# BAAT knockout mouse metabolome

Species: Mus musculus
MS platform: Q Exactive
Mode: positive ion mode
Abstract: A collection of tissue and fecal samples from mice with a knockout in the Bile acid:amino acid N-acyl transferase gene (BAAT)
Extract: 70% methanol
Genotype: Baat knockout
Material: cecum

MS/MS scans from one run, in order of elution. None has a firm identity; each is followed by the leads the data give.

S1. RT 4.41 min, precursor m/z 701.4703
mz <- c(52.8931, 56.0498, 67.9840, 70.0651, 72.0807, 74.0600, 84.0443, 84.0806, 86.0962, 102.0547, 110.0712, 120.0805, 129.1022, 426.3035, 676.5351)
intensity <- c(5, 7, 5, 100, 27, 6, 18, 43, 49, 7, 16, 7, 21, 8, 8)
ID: Small ions: 129.1022 C6H13N2O+, 120.0805 C8H10N+, 110.0712 C5H8N3+, 102.0547 C4H8NO2+, 86.0962 C5H12N+, 84.0806 C5H10N+, 84.0443 C4H6NO+, 74.0600 C3H8NO+, 72.0807 C4H10N+, 70.0651 C4H8N+, 56.0498 C3H6N+. Formula candidates: C35H65N4O10+ (88% of fragment height). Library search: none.

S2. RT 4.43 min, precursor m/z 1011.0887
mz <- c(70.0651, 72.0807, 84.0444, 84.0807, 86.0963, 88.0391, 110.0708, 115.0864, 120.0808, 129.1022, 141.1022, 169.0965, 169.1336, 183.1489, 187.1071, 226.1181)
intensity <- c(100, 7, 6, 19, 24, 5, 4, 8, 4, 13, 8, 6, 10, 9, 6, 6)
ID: Small ions: 169.1336 C9H17N2O+, 141.1022 C7H13N2O+, 129.1022 C6H13N2O+, 115.0864 C5H11N2O+, 88.0391 C3H6NO2+, 86.0963 C5H12N+, 84.0807 C5H10N+, 84.0444 C4H6NO+, 72.0807 C4H10N+, 70.0651 C4H8N+. No formula scored well. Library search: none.

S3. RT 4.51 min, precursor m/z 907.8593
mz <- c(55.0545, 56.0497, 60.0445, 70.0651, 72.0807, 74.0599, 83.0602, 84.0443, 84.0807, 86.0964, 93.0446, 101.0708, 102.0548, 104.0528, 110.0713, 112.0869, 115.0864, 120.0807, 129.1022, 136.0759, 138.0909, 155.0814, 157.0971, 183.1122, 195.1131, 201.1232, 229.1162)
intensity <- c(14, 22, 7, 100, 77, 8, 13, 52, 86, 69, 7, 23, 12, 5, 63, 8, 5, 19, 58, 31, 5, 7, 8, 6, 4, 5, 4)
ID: Small ions: 157.0971 C7H13N2O2+, 155.0814 C7H11N2O2+, 136.0759 C8H10NO+, 129.1022 C6H13N2O+, 120.0807 C8H10N+, 112.0869 C5H10N3+, 110.0713 C5H8N3+, 102.0548 C4H8NO2+, 101.0708 C4H9N2O+, 93.0446 C5H5N2+, 86.0964 C5H12N+, 84.0807 C5H10N+, 84.0443 C4H6NO+, 83.0602 C4H7N2+, 74.0599 C3H8NO+, 72.0807 C4H10N+, 70.0651 C4H8N+, 60.0445 C2H6NO+, 56.0497 C3H6N+, 55.0545 C4H7+. No formula scored well. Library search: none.

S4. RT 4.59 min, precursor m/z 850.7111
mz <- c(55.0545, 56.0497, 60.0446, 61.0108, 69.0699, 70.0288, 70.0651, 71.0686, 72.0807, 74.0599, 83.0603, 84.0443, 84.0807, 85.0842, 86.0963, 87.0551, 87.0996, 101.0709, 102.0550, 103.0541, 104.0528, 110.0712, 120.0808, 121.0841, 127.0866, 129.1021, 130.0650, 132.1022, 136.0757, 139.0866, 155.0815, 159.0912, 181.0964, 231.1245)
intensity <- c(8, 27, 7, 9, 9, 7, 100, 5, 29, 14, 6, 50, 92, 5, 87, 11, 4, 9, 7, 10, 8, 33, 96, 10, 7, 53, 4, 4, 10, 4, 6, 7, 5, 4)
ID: Small ions: 159.0912 C10H11N2+, 155.0815 C7H11N2O2+, 136.0757 C8H10NO+, 129.1021 C6H13N2O+, 127.0866 C6H11N2O+, 120.0808 C8H10N+, 110.0712 C5H8N3+, 103.0541 C8H7+, 102.0550 C4H8NO2+, 101.0709 C4H9N2O+, 87.0551 C3H7N2O+, 86.0963 C5H12N+, 84.0807 C5H10N+, 84.0443 C4H6NO+, 83.0603 C4H7N2+, 74.0599 C3H8NO+, 72.0807 C4H10N+, 70.0651 C4H8N+, 70.0288 C3H4NO+, 69.0699 C5H9+, 60.0446 C2H6NO+, 56.0497 C3H6N+, 55.0545 C4H7+. No formula scored well. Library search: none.

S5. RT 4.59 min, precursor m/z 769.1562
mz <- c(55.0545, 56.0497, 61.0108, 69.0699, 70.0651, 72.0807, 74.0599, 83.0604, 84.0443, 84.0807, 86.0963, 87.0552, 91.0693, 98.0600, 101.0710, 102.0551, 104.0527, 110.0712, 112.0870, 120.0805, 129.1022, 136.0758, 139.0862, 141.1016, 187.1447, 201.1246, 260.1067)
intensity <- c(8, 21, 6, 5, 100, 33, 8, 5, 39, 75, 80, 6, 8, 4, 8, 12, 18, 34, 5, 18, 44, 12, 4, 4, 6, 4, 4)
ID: Small ions: 136.0758 C8H10NO+, 129.1022 C6H13N2O+, 120.0805 C8H10N+, 110.0712 C5H8N3+, 102.0551 C4H8NO2+, 101.0710 C4H9N2O+, 87.0552 C3H7N2O+, 86.0963 C5H12N+, 84.0807 C5H10N+, 84.0443 C4H6NO+, 83.0604 C4H7N2+, 74.0599 C3H8NO+, 72.0807 C4H10N+, 70.0651 C4H8N+, 56.0497 C3H6N+, 55.0545 C4H7+. No formula scored well. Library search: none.

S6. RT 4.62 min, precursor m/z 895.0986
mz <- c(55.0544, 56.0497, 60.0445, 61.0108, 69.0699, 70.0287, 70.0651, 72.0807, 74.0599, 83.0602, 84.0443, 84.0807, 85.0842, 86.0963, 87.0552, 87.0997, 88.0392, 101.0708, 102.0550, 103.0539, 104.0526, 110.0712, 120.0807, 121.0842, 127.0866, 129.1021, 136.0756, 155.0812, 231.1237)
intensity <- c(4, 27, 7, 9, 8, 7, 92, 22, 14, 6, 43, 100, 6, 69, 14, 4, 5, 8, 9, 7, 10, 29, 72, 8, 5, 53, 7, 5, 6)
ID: Small ions: 136.0756 C8H10NO+, 129.1021 C6H13N2O+, 120.0807 C8H10N+, 110.0712 C5H8N3+, 103.0539 C8H7+, 102.0550 C4H8NO2+, 101.0708 C4H9N2O+, 87.0552 C3H7N2O+, 86.0963 C5H12N+, 84.0807 C5H10N+, 84.0443 C4H6NO+, 83.0602 C4H7N2+, 74.0599 C3H8NO+, 72.0807 C4H10N+, 70.0651 C4H8N+, 70.0287 C3H4NO+, 69.0699 C5H9+, 60.0445 C2H6NO+, 56.0497 C3H6N+. No formula scored well. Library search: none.

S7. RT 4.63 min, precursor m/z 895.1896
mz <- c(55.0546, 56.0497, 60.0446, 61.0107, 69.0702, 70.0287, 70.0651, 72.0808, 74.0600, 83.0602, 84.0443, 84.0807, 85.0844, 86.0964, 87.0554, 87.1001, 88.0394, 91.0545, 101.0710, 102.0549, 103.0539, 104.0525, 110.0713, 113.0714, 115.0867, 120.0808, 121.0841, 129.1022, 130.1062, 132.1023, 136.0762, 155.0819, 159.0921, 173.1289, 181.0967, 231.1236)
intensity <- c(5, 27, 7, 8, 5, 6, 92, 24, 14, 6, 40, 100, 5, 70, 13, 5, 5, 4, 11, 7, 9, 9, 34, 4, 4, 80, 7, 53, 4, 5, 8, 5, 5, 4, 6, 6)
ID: Small ions: 159.0921 C10H11N2+, 136.0762 C8H10NO+, 132.1023 C6H14NO2+, 129.1022 C6H13N2O+, 120.0808 C8H10N+, 110.0713 C5H8N3+, 103.0539 C8H7+, 102.0549 C4H8NO2+, 101.0710 C4H9N2O+, 87.0554 C3H7N2O+, 86.0964 C5H12N+, 84.0807 C5H10N+, 84.0443 C4H6NO+, 83.0602 C4H7N2+, 74.0600 C3H8NO+, 72.0808 C4H10N+, 70.0651 C4H8N+, 70.0287 C3H4NO+, 69.0702 C5H9+, 60.0446 C2H6NO+, 56.0497 C3H6N+, 55.0546 C4H7+. No formula scored well. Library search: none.

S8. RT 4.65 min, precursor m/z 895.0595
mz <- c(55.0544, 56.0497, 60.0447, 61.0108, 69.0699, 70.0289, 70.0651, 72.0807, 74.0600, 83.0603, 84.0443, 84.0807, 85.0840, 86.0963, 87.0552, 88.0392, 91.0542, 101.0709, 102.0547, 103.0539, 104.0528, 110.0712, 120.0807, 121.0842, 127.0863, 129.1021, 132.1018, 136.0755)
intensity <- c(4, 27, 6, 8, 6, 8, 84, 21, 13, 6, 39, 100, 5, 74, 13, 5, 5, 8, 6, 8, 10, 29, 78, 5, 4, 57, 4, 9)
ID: Small ions: 136.0755 C8H10NO+, 129.1021 C6H13N2O+, 120.0807 C8H10N+, 110.0712 C5H8N3+, 103.0539 C8H7+, 102.0547 C4H8NO2+, 101.0709 C4H9N2O+, 91.0542 C7H7+, 88.0392 C3H6NO2+, 87.0552 C3H7N2O+, 86.0963 C5H12N+, 84.0807 C5H10N+, 84.0443 C4H6NO+, 83.0603 C4H7N2+, 74.0600 C3H8NO+, 72.0807 C4H10N+, 70.0651 C4H8N+, 70.0289 C3H4NO+, 69.0699 C5H9+, 60.0447 C2H6NO+, 56.0497 C3H6N+. No formula scored well. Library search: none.
